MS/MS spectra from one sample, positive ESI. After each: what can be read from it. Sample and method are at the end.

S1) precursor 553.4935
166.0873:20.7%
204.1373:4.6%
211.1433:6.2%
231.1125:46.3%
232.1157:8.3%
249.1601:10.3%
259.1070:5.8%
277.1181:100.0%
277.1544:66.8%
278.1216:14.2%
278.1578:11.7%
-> Low-mass fragments fit 166.0873 C9H12NO2+. Tentative formulas, best first: C33H65N2O4+ 0.37. Retention time: 3.8 min.

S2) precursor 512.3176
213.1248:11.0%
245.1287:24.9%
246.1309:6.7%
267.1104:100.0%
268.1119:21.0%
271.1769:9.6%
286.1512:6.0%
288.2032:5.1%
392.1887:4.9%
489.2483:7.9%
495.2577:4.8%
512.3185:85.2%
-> Tentative formulas, best first: C25H47NNaO8+ 0.13. Retention time: 4.0 min.

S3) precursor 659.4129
183.1500:25.5% C10H19N2O+
203.1382:6.2% C9H19N2O3+
211.1436:53.3% C11H19N2O2+
212.1470:6.2%
219.1503:18.2% C13H19N2O+
220.1531:9.4%
227.1709:6.9%
247.1448:22.3% C14H19N2O2+
282.1807:52.2% C14H24N3O3+
283.1847:10.0%
316.2222:10.1% C15H30N3O4+
344.1958:8.4% C19H26N3O3+
381.2545:5.5% C24H33N2O2+
413.2758:100.0% C20H37N4O5+
414.2776:30.5%
415.2812:7.6%
429.2484:10.9%
457.2802:9.0% C25H37N4O4+
528.3160:14.7% C28H42N5O5+
560.3441:12.9% C29H46N5O6+ (C5H9NO lost)
659.4041:6.0%
-> Ion formula probably C34H55N6O7+. Estimated probability 0.78. Retention time: 6.5 min.

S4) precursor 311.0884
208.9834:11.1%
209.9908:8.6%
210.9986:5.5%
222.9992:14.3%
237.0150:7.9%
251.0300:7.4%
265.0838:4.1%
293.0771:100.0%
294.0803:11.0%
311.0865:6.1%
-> Tentative formulas, best first: C11H20O8P+ 0.60; C13H15N2O7+ 0.24; C16H16NaO5+ 0.14. Top candidate: [M+H]+ of C11H19O8P. Under C11H20O8P+: peaks explained: 293.0771 C11H18O7P+, 265.0838 C10H18O6P+, 251.0300 C8H12O7P+, 237.0150 C7H10O7P+, 222.9992 C6H8O7P+, 210.9986 C5H8O7P+, 208.9834 C5H6O7P+. Retention time: 12.1 min.

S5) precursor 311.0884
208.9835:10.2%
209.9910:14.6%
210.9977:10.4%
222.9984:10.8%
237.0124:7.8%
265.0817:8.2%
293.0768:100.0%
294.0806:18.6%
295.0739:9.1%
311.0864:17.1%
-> Tentative formulas, best first: C13H15N2O7+ 0.39; C16H16NaO5+ 0.29. Retention time: 12.2 min.

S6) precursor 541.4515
337.2626:17.3% C23H33N2+
338.2665:6.4%
398.1603:4.2%
541.4513:100.0% precursor
-> Ion formula probably C38H57N2+. Estimated probability 0.53. Retention time: 15.8 min.
Possible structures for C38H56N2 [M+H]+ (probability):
Sandacrabin A, CC(C)=CCCC(C)=CCCC(C)=CCn1c(C=C(C)CCC=C(C)CCC=C(C)C)nc2cc(C)c(C)cc21 0.38
other 0.62

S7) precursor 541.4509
200.1289:4.7%
313.2741:15.4% C22H35N+•
331.2835:15.2%
332.2858:4.7%
337.2644:44.6% C23H33N2+
338.2657:6.6%
353.2676:4.7%
354.2659:4.2%
358.2394:4.7% C25H30N2+•
359.2405:5.7%
515.8951:3.8%
524.3876:10.3%
524.8819:6.2%
525.3787:5.7%
541.4499:100.0% precursor
-> Likely formula C38H56N2 ([M+H]+, ion C38H57N2+). This scan alone may not settle the call. Estimated probability 0.79. Retention time: 15.9 min.
Possible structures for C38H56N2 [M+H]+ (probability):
Sandacrabin A, CC(C)=CCCC(C)=CCCC(C)=CCn1c(C=C(C)CCC=C(C)CCC=C(C)C)nc2cc(C)c(C)cc21 0.35
other 0.65

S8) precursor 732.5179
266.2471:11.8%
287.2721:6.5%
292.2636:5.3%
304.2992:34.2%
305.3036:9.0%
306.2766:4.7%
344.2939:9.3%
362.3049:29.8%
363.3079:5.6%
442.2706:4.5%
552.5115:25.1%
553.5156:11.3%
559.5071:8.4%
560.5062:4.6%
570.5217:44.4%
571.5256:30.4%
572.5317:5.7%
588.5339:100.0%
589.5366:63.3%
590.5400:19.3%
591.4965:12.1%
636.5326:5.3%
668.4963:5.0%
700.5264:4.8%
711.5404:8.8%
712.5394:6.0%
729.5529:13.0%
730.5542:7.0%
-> Tentative formulas, best first: C39H75NO9P+ 0.22. Retention time: 16.5 min.

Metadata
Species: Sorangium cellulosum
Acquired on: maXis 4G
Medium: M medium
Method: SPL-MS2
Strain: So ce38
Extract: culture extract
Data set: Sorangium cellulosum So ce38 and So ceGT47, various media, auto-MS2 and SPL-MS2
